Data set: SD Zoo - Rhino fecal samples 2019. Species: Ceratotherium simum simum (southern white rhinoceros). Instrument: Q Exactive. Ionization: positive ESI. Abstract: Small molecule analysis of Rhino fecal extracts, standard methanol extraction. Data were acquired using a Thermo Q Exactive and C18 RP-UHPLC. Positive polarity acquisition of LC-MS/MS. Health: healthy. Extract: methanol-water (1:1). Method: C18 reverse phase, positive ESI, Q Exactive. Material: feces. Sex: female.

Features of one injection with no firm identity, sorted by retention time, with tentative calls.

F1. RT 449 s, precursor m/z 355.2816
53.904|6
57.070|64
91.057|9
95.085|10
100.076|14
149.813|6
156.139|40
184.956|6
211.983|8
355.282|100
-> Small ions: 100.076 C5H10NO+, 95.085 C7H11+, 57.070 C4H9+. No confident formula. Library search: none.

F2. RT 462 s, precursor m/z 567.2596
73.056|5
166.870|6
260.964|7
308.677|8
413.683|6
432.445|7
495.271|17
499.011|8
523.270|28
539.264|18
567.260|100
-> Losses from the precursor: CO to 539.264, CO2 to 523.270. No confident formula. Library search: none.

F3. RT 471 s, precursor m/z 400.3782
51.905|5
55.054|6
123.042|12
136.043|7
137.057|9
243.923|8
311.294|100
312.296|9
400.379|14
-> Tentative composition C24H50NO3+. Estimated probability 0.86.
Peak assignments: 55.054: C4H7+; 311.294: C20H39O2+ loss of C4H11NO; 400.379: C24H50NO3+ (precursor)
